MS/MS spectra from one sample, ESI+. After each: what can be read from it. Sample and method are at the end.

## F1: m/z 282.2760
{"data": [[282.2774,100,"C18H36NO+ precursor"],[265.2499,32,"C18H33O+"],[248.2438,8],[247.2418,39,"C18H31+"],[177.1612,7],[163.1485,7],[149.1313,10,"C11H17+"],[135.1192,8],[128.1079,10,"C7H14NO+"],[125.0957,10,"C8H13O+"],[121.1015,16,"C9H13+"],[114.0934,14],[111.1175,15,"C8H15+"],[109.1002,10,"C8H13+"],[100.0764,12,"C5H10NO+"],[97.1014,27,"C7H13+"],[95.0866,8,"C7H11+"],[83.0856,8,"C6H11+"]]}
Annotation: Tentatively the lipid FA 18:1 amide (C18H35NO, [M+H]+). (p = 0.61). It comes off at 444 s.

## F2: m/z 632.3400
{"data": [[556.2989,24],[555.2951,82,"C32H43O8+"],[516.2643,29],[515.2615,81,"C29H39O8+"],[355.1891,15,"C22H27O4+"],[314.1838,9],[313.1780,46,"C20H25O3+"],[296.1727,12],[295.1671,59,"C20H23O2+"],[285.1818,22,"C19H25O2+"],[277.1610,15],[268.1772,11],[267.1725,44,"C19H23O+"],[239.1411,12,"C17H19O+"],[229.1595,12,"C16H21O+"],[225.1271,10,"C16H17O+"],[161.0953,20,"C11H13O+"],[83.0507,100,"C5H7O+"]]}
Annotation: [M+NH4]+ of C34H46O10; a weak lead is CC=C(C)C(=O)OC1C(C)C(=O)C23CC(C)C(OC(C)=O)C2(C=C(C)C(OC(C)=O)C(OC(=O)C(C)=CC)C2C1C2(C)C)O3 or something close to it. Class: Prenol lipids. (p = 0.51). It comes off at 427 s.

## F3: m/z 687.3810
{"data": [[570.3097,9],[569.3084,100],[541.2748,8],[530.2814,20],[529.2792,68],[355.1889,18],[313.1791,48,"C20H25O3+"],[295.1688,29,"C20H23O2+"],[285.1857,13,"C19H25O2+"],[277.1567,12],[267.1724,38],[239.1432,13,"C17H19O+"],[229.1248,9],[187.1105,10,"C13H15O+"],[177.0924,9,"C11H13O2+"],[161.0971,12,"C11H13O+"],[109.0654,17,"C7H9O+"],[83.0511,27]]}
Annotation: Ion formula probably C37H55N2O10+. This ion alone may not settle the call. (p = 0.65). It comes off at 460 s.

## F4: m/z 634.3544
{"data": [[558.3150,32],[557.3084,86,"C32H45O8+"],[517.2742,25,"C29H41O8+"],[516.2644,29],[515.2635,83,"C29H39O8+"],[331.1861,21,"C20H27O4+"],[314.1803,19],[313.1755,78,"C20H25O3+"],[296.1714,23],[295.1670,88,"C20H23O2+"],[285.1815,38,"C19H25O2+"],[277.1555,22,"C20H21O+"],[267.1716,67,"C19H23O+"],[249.1609,19,"C19H21+"],[239.1414,22,"C17H19O+"],[225.1263,19,"C16H17O+"],[161.0945,32,"C11H13O+"],[83.0509,100]]}
Annotation: Ion C34H52NO10+, likely [M+NH4]+ of C34H48O10; structure open. Class: Prenol lipids. (p = 0.99). It comes off at 437 s.

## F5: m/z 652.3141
{"data": [[652.3176,21,"C36H46NO10+ precursor"],[593.2983,11],[592.2925,42],[591.3918,2],[591.2919,100,"C35H43O8+"],[569.3057,5,"C33H45O8+"],[552.2624,4],[551.2617,8,"C32H39O8+"],[437.1949,3],[395.1780,2],[313.1790,3],[295.1652,5,"C20H23O2+"],[285.1869,3],[277.1552,2],[267.1701,5],[219.0986,3],[109.0654,2],[83.0510,15]]}
Annotation: Ion C36H46NO10+, likely [M+H]+ of C36H45NO10; structure open. A better scan would help confirm this. (p = 0.79). It comes off at 461 s.
Ranked candidates for C36H45NO10 [M+H]+: 0.11 C=C(C)C1C=CC(OC(=O)c2cccnc2)C23COC(C)(C(=O)C4(OC(C)=O)CC(C)C(OC(=O)CCC)C4C2OC(=O)CCC)C13 | 0.89 none of these

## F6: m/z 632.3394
{"data": [[557.3069,12,"C32H45O8+"],[556.2963,31],[555.2941,92,"C32H43O8+"],[516.2654,33],[515.2629,100,"C29H39O8+"],[373.1985,12,"C22H29O5+"],[355.1888,15,"C22H27O4+"],[313.1794,48,"C20H25O3+"],[296.1716,11],[295.1671,61,"C20H23O2+"],[285.1831,18,"C19H25O2+"],[277.1570,13,"C20H21O+"],[267.1729,36,"C19H23O+"],[239.1406,10,"C17H19O+"],[229.1568,11,"C16H21O+"],[225.1251,13,"C16H17O+"],[161.0951,18,"C11H13O+"],[83.0507,94,"C5H7O+"]]}
Annotation: [M+NH4]+ of C34H46O10; a weak lead is CC=C(C)C(=O)OC1C(C)C(=O)C23CC(C)C(OC(C)=O)C2(C=C(C)C(OC(C)=O)C(OC(=O)C(C)=CC)C2C1C2(C)C)O3 or something close to it. Class: Prenol lipids. (p = 0.51). It comes off at 428 s.

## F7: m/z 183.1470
{"data": [[183.1459,26],[159.9708,4],[157.2062,2],[157.1422,9],[156.1375,100,"C9H18NO+"],[155.9923,2],[153.1231,5],[149.0768,3],[141.0617,2],[125.0550,2],[123.0778,2],[95.0878,4],[93.8860,2],[85.0676,3],[72.0834,31]]}
Annotation: Ion C10H19N2O+, likely [M+H]+ of C10H18N2O; structure open. A better scan would help confirm this. (p = 0.89). It comes off at 443 s.
Ranked candidates: 0.07 N-(1-cyano-2-methylpropyl)-3-methylbutanamide, CC(C)CC(=O)NC(C#N)C(C)C as [M+H]+ | 0.03 Valrocemide, CCCC(CCC)C(=O)NCC(N)=O as [M+H-H2O]+ | 0.03 N-(1-cyano-2-methylpropyl)-2,2-dimethylpropanamide, CC(C)C(C#N)NC(=O)C(C)(C)C as [M+H]+ | 0.87 none of these

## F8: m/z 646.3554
{"data": [[570.3181,14],[569.3091,30,"C33H45O8+"],[528.2662,22],[527.2645,52,"C30H39O8+"],[355.1882,12,"C22H27O4+"],[331.1897,8,"C20H27O4+"],[313.1777,33,"C20H25O3+"],[296.1732,7],[295.1696,39,"C20H23O2+"],[285.1823,15,"C19H25O2+"],[277.1568,7,"C20H21O+"],[268.1734,7,"C11H26NO6+"],[267.1745,35,"C19H23O+"],[253.1613,7,"C11H25O6+"],[229.1573,8,"C16H21O+"],[161.0957,12,"C11H13O+"],[96.0525,8],[95.0502,100,"C6H7O+"]]}
Annotation: Ion C35H52NO10+, likely [M+NH4]+ of C35H48O10; structure open. A better scan would help confirm this. (p = 0.88). It comes off at 446 s.

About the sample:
Source given for the study: eudicotyledons
Acquired on: Maxis II q-TOF
Preparation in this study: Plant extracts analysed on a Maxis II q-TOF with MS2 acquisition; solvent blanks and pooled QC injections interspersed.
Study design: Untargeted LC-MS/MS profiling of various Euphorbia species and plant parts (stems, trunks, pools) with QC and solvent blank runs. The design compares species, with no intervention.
This injection: material: stem
Project: Various plant parts
Repository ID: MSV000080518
